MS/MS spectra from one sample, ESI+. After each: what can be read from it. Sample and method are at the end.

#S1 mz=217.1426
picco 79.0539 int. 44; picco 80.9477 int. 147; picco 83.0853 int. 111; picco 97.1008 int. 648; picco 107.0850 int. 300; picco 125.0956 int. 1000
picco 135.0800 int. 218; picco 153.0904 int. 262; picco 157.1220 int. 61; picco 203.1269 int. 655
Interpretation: [M+H]+ of C11H20O4, probably Dimethyl azelate, COC(=O)CCCCCCCC(=O)OC. It comes off at 554 s.
Peak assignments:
  203.1269: C10H19O4+ (loss of CH2)
  157.1220: C9H17O2+ (loss of C2H4O2)
  153.0904: C9H13O2+ (loss of C2H8O2)
  135.0800: C9H11O+ (loss of C2H10O3)
  125.0956: C8H13O+ (loss of C3H8O3)
  107.0850: C8H11+ (loss of C3H10O4)
  97.1008: C7H13+ (loss of C4H8O4)
  83.0853: C6H11+ (loss of C5H10O4)
  79.0539: C6H7+ (loss of C5H14O4)
Candidates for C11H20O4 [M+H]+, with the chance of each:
  Dimethyl azelate, COC(=O)CCCCCCCC(=O)OC (71%)
  10-Methoxy-10-oxodecanoic acid, COC(=O)CCCCCCCCC(=O)O (4%)
  other (25%)

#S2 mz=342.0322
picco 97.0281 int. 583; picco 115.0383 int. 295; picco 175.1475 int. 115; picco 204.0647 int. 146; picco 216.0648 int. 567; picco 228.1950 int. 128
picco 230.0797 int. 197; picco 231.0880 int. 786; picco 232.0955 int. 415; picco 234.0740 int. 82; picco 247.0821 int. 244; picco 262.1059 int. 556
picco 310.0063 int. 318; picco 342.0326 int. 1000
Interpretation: Precursor loses CH4O to 310.0063. By mass alone: 115.0383 C5H7O3+, 97.0281 C5H5O2+. Formula candidates: C14H17BrNO4+ (83% of fragment height). It comes off at 516 s.

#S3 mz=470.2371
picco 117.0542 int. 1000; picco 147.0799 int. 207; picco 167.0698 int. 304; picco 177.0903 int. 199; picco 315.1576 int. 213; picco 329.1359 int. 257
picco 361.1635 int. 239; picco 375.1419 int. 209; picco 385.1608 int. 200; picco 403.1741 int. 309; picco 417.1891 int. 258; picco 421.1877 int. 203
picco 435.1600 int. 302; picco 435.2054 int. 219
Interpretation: Ion formula probably C23H36NO9+. This scan alone may not settle the call. It comes off at 440 s.
Peak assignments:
  417.1891: C23H29O7+ (loss of 2 H2O + NH3)
  403.1741: C22H27O7+ (loss of CH9NO2)
  375.1419: C20H23O7+ (loss of C3H13NO2)
  361.1635: C20H25O6+ (loss of C3H11NO3)
  177.0903: C11H13O2+
  167.0698: C9H11O3+
  147.0799: C10H11O+
  117.0542: C5H9O3+

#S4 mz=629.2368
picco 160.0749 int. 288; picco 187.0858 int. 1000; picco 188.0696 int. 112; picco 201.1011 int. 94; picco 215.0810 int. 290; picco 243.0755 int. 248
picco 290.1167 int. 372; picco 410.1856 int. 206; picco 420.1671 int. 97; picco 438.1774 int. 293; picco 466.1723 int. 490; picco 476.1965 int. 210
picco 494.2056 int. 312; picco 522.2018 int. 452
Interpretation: Unassigned. It comes off at 487 s.

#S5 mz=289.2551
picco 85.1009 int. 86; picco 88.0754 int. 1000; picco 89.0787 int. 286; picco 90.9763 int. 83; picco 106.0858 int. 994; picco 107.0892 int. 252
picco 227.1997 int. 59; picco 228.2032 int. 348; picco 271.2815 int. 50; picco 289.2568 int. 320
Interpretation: Lauryl diethanolamide, CCCCCCCCCCCC(=O)N(CCO)CCO or a close isomer (C16H33NO3, [M+H]+). The selected precursor is its M+1 isotope peak. It comes off at 553 s.

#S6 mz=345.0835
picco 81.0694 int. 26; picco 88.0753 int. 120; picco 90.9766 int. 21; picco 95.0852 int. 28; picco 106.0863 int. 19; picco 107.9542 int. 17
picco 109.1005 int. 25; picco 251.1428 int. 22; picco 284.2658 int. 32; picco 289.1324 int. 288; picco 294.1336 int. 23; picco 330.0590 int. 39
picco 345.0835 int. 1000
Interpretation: By mass alone: 109.1005 C8H13+, 106.0863 C4H12NO2+, 95.0852 C7H11+, 88.0753 C4H10NO+, 81.0694 C6H9+. It comes off at 644 s.

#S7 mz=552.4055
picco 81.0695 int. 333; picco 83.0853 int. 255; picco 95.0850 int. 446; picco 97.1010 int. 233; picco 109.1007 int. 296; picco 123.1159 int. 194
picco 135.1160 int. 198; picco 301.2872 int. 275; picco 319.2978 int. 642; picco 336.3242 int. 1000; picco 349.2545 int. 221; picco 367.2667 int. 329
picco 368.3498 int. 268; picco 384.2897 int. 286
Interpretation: By mass alone: 135.1160 C10H15+, 123.1159 C9H15+, 109.1007 C8H13+, 97.1010 C7H13+, 95.0850 C7H11+, 83.0853 C6H11+, 81.0695 C6H9+. Formula candidates: C32H58NO4S+ (89% of fragment height). It comes off at 672 s.

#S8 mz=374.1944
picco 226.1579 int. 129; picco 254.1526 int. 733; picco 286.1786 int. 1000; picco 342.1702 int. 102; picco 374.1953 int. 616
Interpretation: Tentatively Cc1ccc(-c2nc(CCCCC3COC(C)(C(=O)O)OC3)c(C)o2)cc1 or a related isomer (C21H27NO5, [M+H]+). It comes off at 597 s.
Peak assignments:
  374.1953: C21H28NO5+ (precursor)
  286.1786: C18H24NO2+ (loss of C3H4O3)
  254.1526: C17H20NO+ (loss of C4H8O4)
  226.1579: C16H20N+ (loss of C5H8O5)
Candidates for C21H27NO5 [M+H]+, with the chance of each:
  Cc1ccc(-c2nc(CCCCC3COC(C)(C(=O)O)OC3)c(C)o2)cc1 (16%)
  Spirotetramat, CCOC(=O)OC1=C(c2cc(C)ccc2C)C(=O)NC12CCC(OC)CC2 (4%)
  other (80%)

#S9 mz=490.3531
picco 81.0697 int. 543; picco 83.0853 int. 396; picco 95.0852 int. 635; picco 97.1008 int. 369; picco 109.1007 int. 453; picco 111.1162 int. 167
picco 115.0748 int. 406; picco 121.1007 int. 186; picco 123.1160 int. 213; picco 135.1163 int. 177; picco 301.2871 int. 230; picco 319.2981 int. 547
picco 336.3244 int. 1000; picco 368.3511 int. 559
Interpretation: By mass alone: 135.1163 C10H15+, 123.1160 C9H15+, 121.1007 C9H13+, 115.0748 C6H11O2+, 111.1162 C8H15+, 109.1007 C8H13+, 97.1008 C7H13+, 95.0852 C7H11+, 83.0853 C6H11+, 81.0697 C6H9+. Formula candidates: C26H52NO5S+ (96% of fragment height). It comes off at 643 s.

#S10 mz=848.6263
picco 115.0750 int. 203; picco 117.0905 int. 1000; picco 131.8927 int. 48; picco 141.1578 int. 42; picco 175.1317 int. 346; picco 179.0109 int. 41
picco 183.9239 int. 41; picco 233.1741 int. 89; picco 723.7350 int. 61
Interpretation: [M+NH4]+ of C42H86O15, probably CC(O)COC(C)COC(C)COC(C)COC(C)COC(C)COC(C)COC(C)COC(C)COC(C)COC(C)COC(C)COC(C)COC(C)CO. It comes off at 616 s.
Peak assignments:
  233.1741: C12H25O4+
  175.1317: C9H19O3+
  117.0905: C6H13O2+
  115.0750: C6H11O2+
Candidates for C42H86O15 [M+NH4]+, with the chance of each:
  CC(O)COC(C)COC(C)COC(C)COC(C)COC(C)COC(C)COC(C)COC(C)COC(C)COC(C)COC(C)COC(C)COC(C)CO (76%)
  other (24%)

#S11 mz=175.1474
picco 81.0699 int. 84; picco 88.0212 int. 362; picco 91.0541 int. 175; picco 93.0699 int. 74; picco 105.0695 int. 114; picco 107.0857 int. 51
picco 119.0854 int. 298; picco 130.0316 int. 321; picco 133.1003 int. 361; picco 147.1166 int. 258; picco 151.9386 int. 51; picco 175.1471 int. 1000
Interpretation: Ion formula C13H19+; adduct and structure open. Possibly formed in the source. It comes off at 585 s.
Peak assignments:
  175.1471: C13H19+ (precursor)
  147.1166: C11H15+ (loss of C2H4)
  133.1003: C10H13+ (loss of C3H6)
  119.0854: C9H11+ (loss of C4H8)
  107.0857: C8H11+ (loss of C5H8)
  105.0695: C8H9+ (loss of C5H10)
  93.0699: C7H9+ (loss of C6H10)
  91.0541: C7H7+ (loss of C6H12)
  81.0699: C6H9+ (loss of C7H10)

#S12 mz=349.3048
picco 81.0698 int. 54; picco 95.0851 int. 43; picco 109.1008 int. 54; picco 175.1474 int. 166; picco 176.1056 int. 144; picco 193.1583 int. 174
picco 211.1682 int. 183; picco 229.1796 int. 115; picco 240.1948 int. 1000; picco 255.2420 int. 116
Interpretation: By mass alone: 109.1008 C8H13+, 81.0698 C6H9+. It comes off at 538 s.

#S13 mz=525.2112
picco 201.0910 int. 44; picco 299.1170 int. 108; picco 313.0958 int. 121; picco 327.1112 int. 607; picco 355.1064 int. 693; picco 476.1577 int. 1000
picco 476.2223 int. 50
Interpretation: Ion formula probably C30H29N4O5+. It comes off at 465 s.
Peak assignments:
  476.1577: C29H22N3O4+ (loss of CH7NO)
  355.1064: C22H15N2O3+ (loss of C8H14N2O2)
  327.1112: C21H15N2O2+ (loss of C9H14N2O3)
  313.0958: C20H13N2O2+
  299.1170: C20H15N2O+
  201.0910: C13H13O2+

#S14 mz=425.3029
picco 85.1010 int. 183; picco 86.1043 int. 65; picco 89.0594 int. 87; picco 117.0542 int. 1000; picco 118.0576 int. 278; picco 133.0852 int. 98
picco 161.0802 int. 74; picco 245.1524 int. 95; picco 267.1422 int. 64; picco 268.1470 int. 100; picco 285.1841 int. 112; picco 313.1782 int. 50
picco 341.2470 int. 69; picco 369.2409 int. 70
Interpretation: Ion formula probably C28H41O3+. This scan alone may not settle the call. It comes off at 634 s.
Peak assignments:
  369.2409: C24H33O3+ (loss of C4H8)
  341.2470: C23H33O2+ (loss of C5H8O)
  313.1782: C20H25O3+ (loss of C8H16)
  285.1841: C19H25O2+ (loss of C9H16O)
  245.1524: C16H21O2+ (loss of C12H20O)
  117.0542: C5H9O3+
  85.1010: C6H13+

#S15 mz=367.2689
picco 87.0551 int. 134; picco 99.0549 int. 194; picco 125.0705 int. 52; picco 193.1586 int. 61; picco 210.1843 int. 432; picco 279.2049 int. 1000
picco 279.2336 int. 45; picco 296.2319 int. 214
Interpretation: Formula candidates: C19H35N4O3+ (82% of fragment height). The first would be C19H34N4O3 as [M+H]+. Under C19H35N4O3+: fragment formulas: 296.2319 C16H30N3O2+, 279.2049 C16H27N2O2+, 210.1843 C13H24NO+, 193.1586 C13H21O+, 125.0705 C6H9N2O+, 99.0549 C4H7N2O+, 87.0551 C3H7N2O+. It comes off at 547 s.

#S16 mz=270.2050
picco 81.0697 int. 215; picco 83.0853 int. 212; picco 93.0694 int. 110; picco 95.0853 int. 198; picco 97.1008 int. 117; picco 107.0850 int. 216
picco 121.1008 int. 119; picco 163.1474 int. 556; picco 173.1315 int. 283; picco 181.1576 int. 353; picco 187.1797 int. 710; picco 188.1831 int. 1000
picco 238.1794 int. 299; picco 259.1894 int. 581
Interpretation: Ion formula probably C15H28NO3+. This ion alone may not settle the call. It comes off at 522 s.
Peak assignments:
  238.1794: C14H24NO2+ (loss of CH4O)
  181.1576: C12H21O+ (loss of C3H7NO2)
  173.1315: C13H17+ (loss of C2H11NO3)
  163.1474: C12H19+ (loss of C3H9NO3)
  121.1008: C9H13+ (loss of C6H15NO3)
  107.0850: C8H11+ (loss of C7H17NO3)
  97.1008: C7H13+ (loss of C8H15NO3)
  95.0853: C7H11+ (loss of C8H17NO3)
  93.0694: C7H9+ (loss of C8H19NO3)
  83.0853: C6H11+ (loss of C9H17NO3)
  81.0697: C6H9+ (loss of C9H19NO3)

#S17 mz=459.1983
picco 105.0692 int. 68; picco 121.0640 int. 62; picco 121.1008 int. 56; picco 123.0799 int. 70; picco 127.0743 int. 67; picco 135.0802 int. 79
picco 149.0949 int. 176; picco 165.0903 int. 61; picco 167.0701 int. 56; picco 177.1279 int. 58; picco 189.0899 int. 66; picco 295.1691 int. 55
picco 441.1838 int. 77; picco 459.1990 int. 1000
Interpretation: By mass alone: 165.0903 C10H13O2+, 135.0802 C9H11O+, 127.0743 C7H11O2+, 123.0799 C8H11O+, 121.1008 C9H13+, 121.0640 C8H9O+, 105.0692 C8H9+. It comes off at 477 s.

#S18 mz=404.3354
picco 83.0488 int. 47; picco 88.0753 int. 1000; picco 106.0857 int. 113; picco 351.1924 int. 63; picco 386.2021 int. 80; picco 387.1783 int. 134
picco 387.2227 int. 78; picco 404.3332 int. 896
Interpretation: Ion C22H46NO5+, likely [M+H]+ of C22H45NO5; structure open. This scan alone may not settle the call. It comes off at 504 s.
Peak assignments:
  404.3332: C22H46NO5+ (precursor)
  106.0857: C4H12NO2+
  88.0753: C4H10NO+
  83.0488: C5H7O+
Candidates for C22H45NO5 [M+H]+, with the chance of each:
  CCCCCCCCC(O)C(O)CCCCCCCC(=O)N(CCO)CCO (in silico) (14%)
  other (86%)

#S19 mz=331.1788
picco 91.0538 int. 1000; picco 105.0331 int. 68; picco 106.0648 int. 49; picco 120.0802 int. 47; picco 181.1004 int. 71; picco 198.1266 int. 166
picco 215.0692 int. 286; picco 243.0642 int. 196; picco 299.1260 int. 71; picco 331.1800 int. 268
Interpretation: Ion formula probably C22H23N2O+. It comes off at 602 s.
Peak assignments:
  331.1800: C22H23N2O+ (precursor)
  198.1266: C14H16N+ (loss of C8H7NO)
  181.1004: C14H13+ (loss of C8H10N2O)
  120.0802: C8H10N+
  106.0648: C7H8N+
  105.0331: C7H5O+
  91.0538: C7H7+

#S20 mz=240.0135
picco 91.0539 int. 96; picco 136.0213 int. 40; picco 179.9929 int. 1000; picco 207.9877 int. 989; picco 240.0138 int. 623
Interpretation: [M+H]+ of C10H9NO2S2, probably methyl 2-(1,3-benzothiazol-2-ylsulfanyl)acetate, COC(=O)CSc1nc2ccccc2s1. It comes off at 545 s.
Peak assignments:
  240.0138: C10H10NO2S2+ (precursor)
  207.9877: C9H6NOS2+ (loss of CH4O)
  179.9929: C8H6NS2+ (loss of C2H4O2)
  136.0213: C7H6NS+ (loss of C3H4O2S)
  91.0539: C7H7+ (loss of C3H3NO2S2)
Candidates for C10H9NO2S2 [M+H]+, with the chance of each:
  methyl 2-(1,3-benzothiazol-2-ylsulfanyl)acetate, COC(=O)CSc1nc2ccccc2s1 (80%)
  other (20%)

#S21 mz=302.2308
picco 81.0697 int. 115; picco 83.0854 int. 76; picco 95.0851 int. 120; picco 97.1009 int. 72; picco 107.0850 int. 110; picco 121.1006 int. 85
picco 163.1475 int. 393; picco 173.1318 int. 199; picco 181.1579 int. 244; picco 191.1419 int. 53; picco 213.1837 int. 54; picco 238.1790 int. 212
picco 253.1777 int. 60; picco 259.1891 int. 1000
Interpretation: Ion formula probably C16H32NO4+. It comes off at 573 s.
Peak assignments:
  259.1891: C14H27O4+ (loss of C2H5N)
  238.1790: C14H24NO2+ (loss of C2H8O2)
  213.1837: C13H25O2+ (loss of C3H7NO2)
  191.1419: C13H19O+ (loss of C3H13NO3)
  181.1579: C12H21O+ (loss of C4H11NO3)
  173.1318: C13H17+ (loss of C3H15NO4)
  163.1475: C12H19+ (loss of C4H13NO4)
  121.1006: C9H13+ (loss of C7H19NO4)
  107.0850: C8H11+ (loss of C8H21NO4)
  97.1009: C7H13+
  95.0851: C7H11+
  83.0854: C6H11+
  81.0697: C6H9+

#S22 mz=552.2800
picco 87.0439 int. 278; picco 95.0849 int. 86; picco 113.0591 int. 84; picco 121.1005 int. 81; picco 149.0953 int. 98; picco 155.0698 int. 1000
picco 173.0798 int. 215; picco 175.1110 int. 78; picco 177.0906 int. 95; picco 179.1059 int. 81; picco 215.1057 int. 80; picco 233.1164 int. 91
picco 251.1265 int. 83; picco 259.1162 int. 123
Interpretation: By mass alone: 155.0698 C8H11O3+, 149.0953 C10H13O+, 121.1005 C9H13+, 113.0591 C6H9O2+, 95.0849 C7H11+, 87.0439 C4H7O2+. It comes off at 483 s.

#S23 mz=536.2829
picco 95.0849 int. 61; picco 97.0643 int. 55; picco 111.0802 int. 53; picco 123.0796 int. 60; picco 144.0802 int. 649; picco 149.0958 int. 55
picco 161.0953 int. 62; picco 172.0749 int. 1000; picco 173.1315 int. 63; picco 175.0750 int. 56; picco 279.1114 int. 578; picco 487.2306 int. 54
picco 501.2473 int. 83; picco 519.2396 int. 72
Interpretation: By mass alone: 173.1315 C13H17+, 149.0958 C10H13O+, 144.0802 C10H10N+, 123.0796 C8H11O+, 111.0802 C7H11O+, 97.0643 C6H9O+, 95.0849 C7H11+. It comes off at 520 s.

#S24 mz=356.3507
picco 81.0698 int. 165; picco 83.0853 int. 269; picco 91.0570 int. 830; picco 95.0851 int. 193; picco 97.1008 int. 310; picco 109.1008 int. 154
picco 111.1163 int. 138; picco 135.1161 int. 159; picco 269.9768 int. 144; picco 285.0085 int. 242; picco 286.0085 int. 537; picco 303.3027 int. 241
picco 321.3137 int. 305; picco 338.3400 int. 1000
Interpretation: Ion C22H46NO2+, likely [M+H]+ of C22H45NO2; structure open. It comes off at 669 s.
Peak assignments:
  338.3400: C22H44NO+ (loss of H2O)
  321.3137: C22H41O+ (loss of H2O + NH3)
  303.3027: C22H39+ (loss of 2 H2O + NH3)
  135.1161: C10H15+
  111.1163: C8H15+
  109.1008: C8H13+
  97.1008: C7H13+
  95.0851: C7H11+
  83.0853: C6H11+
  81.0698: C6H9+

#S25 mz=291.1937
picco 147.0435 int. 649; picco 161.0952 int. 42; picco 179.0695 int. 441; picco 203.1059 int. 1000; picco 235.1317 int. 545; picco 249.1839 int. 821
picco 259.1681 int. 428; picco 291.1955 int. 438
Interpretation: Tentatively COC(=O)C=Cc1cc(C(C)(C)C)c(O)c(C(C)(C)C)c1 (C18H26O3, [M+H]+). It comes off at 643 s.
Peak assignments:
  291.1955: C18H27O3+ (precursor)
  259.1681: C17H23O2+ (loss of CH4O)
  249.1839: C16H25O2+ (loss of C2H2O)
  235.1317: C14H19O3+ (loss of C4H8)
  203.1059: C13H15O2+ (loss of C5H12O)
  179.0695: C10H11O3+ (loss of C8H16)
  161.0952: C11H13O+ (loss of C7H14O2)
  147.0435: C9H7O2+ (loss of C9H20O)
Candidates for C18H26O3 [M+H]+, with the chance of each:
  COC(=O)C=Cc1cc(C(C)(C)C)c(O)c(C(C)(C)C)c1 (57%)
  COC(=O)C=Cc1cc(C(C)(C)C)cc(C(C)(C)C)c1O (9%)
  other (34%)

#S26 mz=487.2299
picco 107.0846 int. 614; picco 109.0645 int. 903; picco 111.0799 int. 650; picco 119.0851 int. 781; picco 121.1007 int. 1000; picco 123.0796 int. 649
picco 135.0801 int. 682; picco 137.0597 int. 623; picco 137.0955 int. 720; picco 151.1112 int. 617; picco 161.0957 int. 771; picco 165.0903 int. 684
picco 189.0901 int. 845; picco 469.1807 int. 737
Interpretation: Ion formula probably C27H35O8+. This scan alone may not settle the call. It comes off at 470 s.
Peak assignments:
  189.0901: C12H13O2+
  165.0903: C10H13O2+
  161.0957: C11H13O+
  151.1112: C10H15O+
  137.0955: C9H13O+
  137.0597: C8H9O2+
  135.0801: C9H11O+
  123.0796: C8H11O+
  121.1007: C9H13+
  119.0851: C9H11+
  111.0799: C7H11O+
  109.0645: C7H9O+
  107.0846: C8H11+

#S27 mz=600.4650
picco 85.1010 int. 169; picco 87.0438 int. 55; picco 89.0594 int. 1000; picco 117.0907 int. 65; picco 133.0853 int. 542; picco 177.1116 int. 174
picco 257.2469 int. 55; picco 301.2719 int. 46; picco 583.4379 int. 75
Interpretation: Tentatively CCCCCCCCCCOCC(C)OCC(C)OCCOCCOCCOCCOCCOCCOCCO or a related isomer (C30H62O10, [M+NH4]+). Likely class: Organooxygen compounds. It comes off at 649 s.
Peak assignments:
  583.4379: C30H63O10+ (loss of NH3)
  301.2719: C18H37O3+
  257.2469: C16H33O2+
  177.1116: C8H17O4+
  133.0853: C6H13O3+
  117.0907: C6H13O2+
  89.0594: C4H9O2+
  87.0438: C4H7O2+
  85.1010: C6H13+
Candidates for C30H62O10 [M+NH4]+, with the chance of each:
  CCCCCCCCCCOCC(C)OCC(C)OCCOCCOCCOCCOCCOCCOCCO (50%)
  Polidocanol, CCCCCCCCCCCCOCCOCCOCCOCCOCCOCCOCCOCCOCCO (3%)
  other (47%)

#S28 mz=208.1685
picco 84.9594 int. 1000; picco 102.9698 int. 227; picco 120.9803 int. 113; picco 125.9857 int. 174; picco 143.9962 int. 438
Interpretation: Ion formula probably C13H22NO+. This ion alone may not settle the call. Some main peaks are unassigned, so the spectrum may be mixed. It comes off at 546 s.

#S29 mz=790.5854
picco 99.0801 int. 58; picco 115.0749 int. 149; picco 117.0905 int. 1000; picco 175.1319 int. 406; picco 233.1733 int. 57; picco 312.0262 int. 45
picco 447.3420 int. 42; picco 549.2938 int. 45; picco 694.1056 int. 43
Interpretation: [M+NH4]+ of C39H80O14, probably CC(O)COC(C)COC(C)COC(C)COC(C)COC(C)COC(C)COC(C)COC(C)COC(C)COC(C)COC(C)COC(C)CO. Likely class: Organooxygen compounds. It comes off at 603 s.
Peak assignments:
  233.1733: C12H25O4+
  175.1319: C9H19O3+
  117.0905: C6H13O2+
  115.0749: C6H11O2+
  99.0801: C6H11O+
Candidates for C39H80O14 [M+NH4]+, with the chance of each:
  CC(O)COC(C)COC(C)COC(C)COC(C)COC(C)COC(C)COC(C)COC(C)COC(C)COC(C)COC(C)COC(C)CO (74%)
  other (26%)

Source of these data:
Source given for the study: environmental samples
Acquired on: Q Exactive
This injection: setting: Amazon rain-forest soil; method: C18 reverse phase, positive mode, Q Exactive; extract: solid phase extraction (PPL), methanol; material: soil dissolved organic matter
Project: Soil DOM
Repository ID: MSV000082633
